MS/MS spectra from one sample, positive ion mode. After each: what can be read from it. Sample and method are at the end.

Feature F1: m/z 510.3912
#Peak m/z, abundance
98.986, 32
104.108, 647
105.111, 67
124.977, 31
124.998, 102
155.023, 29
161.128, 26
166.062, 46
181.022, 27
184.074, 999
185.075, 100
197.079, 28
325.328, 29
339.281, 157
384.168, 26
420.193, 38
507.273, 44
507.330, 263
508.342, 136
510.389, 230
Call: A weak lead: LPC O-18:0, C26H56NO6P, [M+H]+. tR 393 s.

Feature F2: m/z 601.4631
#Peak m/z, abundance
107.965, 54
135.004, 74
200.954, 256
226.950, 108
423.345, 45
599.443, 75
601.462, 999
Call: Ion formula probably C36H66KO4+. This ion alone may not settle the call. tR 501 s.

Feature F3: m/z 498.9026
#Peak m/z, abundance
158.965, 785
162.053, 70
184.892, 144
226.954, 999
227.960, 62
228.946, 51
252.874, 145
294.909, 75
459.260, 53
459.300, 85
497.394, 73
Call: Likely inorganic or metal-containing ion. tR 522 s.

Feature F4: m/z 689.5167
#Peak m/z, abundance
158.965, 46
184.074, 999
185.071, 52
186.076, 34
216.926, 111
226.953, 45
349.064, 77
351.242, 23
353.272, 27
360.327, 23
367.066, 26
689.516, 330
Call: Ion formula probably C37H74N2O7P+. A better scan would help confirm this. tR 500 s.

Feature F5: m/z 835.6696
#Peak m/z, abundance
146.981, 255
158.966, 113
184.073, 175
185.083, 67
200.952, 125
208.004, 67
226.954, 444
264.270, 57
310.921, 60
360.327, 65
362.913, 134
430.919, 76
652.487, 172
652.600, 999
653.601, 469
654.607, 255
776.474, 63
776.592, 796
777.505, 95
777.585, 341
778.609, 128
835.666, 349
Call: Probably SM 44:5;O2, C49H91N2O6P, as [M+H]+. A better scan would help confirm this. tR 507 s.

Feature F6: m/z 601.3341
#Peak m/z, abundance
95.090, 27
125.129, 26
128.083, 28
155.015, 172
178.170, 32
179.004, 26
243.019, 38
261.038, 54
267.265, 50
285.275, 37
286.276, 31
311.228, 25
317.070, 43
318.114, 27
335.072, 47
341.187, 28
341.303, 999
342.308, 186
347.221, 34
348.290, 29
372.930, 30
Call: Probably LPI 18:0, C27H53O12P, as [M+H]+. tR 400 s.

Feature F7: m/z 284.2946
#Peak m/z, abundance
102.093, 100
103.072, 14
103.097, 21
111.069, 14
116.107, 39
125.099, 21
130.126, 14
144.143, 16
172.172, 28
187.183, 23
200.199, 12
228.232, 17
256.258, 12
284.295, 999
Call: Likely formula C18H37NO ([M+H]+, ion C18H38NO+). tR 460 s.
Chance of each structure for C18H37NO [M+H]+: Dodecanamide, N-hexyl-, CCCCCCCCCCCC(=O)NCCCCCC, p=0.08; N-ethylpalmitamide, CCCCCCCCCCCCCCCC(=O)NCC, p=0.06; N,N-dimethylhexadecanamide, CCCCCCCCCCCCCCCC(=O)N(C)C, p=0.05; N-butyltetradecanamide, CCCCCCCCCCCCCC(=O)NCCCC, p=0.05; none of these, p=0.76

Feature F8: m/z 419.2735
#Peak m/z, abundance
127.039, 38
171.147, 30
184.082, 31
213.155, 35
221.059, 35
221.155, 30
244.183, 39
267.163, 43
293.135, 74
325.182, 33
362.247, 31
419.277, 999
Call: Ion formula probably C23H40NaO5+. This ion alone may not settle the call. tR 391 s.

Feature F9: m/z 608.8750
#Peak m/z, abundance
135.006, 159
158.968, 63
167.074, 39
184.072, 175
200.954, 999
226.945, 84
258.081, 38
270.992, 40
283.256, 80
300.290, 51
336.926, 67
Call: Likely inorganic or metal-containing ion. tR 513 s.

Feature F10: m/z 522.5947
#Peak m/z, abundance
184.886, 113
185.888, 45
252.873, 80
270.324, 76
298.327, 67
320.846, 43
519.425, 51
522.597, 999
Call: Ion formula probably C36H76N+. tR 524 s.

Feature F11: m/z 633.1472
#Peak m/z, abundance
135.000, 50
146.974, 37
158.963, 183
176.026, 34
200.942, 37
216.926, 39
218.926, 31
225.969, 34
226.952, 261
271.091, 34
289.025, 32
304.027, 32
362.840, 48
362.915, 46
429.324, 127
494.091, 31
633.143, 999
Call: Likely siloxane background ion. A better scan would help confirm this. tR 488 s.

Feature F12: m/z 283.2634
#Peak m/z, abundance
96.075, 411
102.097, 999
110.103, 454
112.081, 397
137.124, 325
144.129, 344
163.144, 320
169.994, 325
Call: Ion formula probably C18H35O2+. A better scan would help confirm this. Much of the strong signal is not assigned to this ion. tR 457 s.

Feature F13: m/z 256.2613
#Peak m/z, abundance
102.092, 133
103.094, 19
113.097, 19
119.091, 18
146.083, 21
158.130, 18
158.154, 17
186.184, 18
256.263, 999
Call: Ion formula probably C16H34NO+. A better scan would help confirm this. tR 422 s.
Chance of each structure for C16H33NO [M+H]+: N-undecylpentanamide, CCCCCCCCCCCNC(=O)CCCC, p=0.07; N-(9-methyldecyl)pentanamide, CCCCC(=O)NCCCCCCCCC(C)C, p=0.04; N,N-dimethyltetradecanamide, CCCCCCCCCCCCCC(=O)N(C)C, p=0.03; none of these, p=0.86

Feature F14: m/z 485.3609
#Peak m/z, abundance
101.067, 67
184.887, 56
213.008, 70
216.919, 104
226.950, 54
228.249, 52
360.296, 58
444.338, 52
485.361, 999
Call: Ion formula probably C29H50NaO4+. This ion alone may not settle the call. tR 529 s.

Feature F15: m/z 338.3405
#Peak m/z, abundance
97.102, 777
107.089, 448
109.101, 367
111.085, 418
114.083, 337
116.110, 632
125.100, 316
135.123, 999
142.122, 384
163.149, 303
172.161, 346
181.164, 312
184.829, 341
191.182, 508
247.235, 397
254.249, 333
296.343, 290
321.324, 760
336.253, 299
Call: Ion formula probably C22H44NO+. A better scan would help confirm this. Much of the strong signal is not assigned to this ion. tR 533 s.

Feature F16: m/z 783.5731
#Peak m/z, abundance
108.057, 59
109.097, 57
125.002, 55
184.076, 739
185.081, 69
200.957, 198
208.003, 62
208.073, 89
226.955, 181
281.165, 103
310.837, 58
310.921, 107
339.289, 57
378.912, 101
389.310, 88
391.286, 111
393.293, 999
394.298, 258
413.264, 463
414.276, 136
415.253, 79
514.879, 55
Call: Probably PC 36:4, C44H80NO8P, as [M+H]+. What was isolated is the M+1 isotope of that ion. tR 492 s.

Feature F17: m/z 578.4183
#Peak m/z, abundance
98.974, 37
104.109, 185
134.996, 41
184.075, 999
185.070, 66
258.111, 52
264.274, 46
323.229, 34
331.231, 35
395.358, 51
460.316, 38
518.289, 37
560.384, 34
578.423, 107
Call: Probably LPC 22:1, C30H60NO7P, as [M+H]+. tR 423 s.

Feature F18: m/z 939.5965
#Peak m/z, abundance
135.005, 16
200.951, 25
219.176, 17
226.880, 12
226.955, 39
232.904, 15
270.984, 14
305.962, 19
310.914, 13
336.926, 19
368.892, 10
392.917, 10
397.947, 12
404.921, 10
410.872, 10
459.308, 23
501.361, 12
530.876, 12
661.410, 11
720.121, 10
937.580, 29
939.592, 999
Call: Ion formula probably C49H89NaO13P+. A better scan would help confirm this. tR 516 s.

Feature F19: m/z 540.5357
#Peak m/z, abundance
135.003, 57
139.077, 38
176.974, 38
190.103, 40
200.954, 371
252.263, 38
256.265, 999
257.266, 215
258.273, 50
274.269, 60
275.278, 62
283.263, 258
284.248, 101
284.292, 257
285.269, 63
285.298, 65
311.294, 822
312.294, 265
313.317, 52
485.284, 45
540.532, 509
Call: Ion formula probably C34H70NO3+. A better scan would help confirm this. tR 474 s.

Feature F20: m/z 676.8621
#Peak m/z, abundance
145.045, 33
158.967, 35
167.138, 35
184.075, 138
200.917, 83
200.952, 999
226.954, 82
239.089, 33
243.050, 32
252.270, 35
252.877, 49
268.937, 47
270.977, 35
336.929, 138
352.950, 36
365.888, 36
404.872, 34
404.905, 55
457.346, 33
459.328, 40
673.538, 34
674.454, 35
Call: Likely inorganic or metal-containing ion. A better scan would help confirm this. tR 519 s.

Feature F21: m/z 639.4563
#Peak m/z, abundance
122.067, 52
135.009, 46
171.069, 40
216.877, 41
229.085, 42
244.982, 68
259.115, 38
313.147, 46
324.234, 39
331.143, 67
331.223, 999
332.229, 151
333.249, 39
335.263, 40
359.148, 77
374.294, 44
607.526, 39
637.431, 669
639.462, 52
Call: Ion formula probably C38H64NaO6+. A better scan would help confirm this. tR 425 s.

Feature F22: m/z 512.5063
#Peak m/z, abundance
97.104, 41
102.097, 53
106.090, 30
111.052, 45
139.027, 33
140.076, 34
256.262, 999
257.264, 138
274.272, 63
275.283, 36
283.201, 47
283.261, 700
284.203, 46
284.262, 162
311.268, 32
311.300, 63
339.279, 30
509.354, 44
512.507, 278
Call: Composition C32H66NO3+; not identified further. A better scan would help confirm this. tR 452 s.

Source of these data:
Source given for the study: animalia
Acquired on: maXis
Preparation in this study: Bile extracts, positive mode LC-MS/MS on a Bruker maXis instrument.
Method: positive mode LC-MS/MS, maXis
Material: bile
Data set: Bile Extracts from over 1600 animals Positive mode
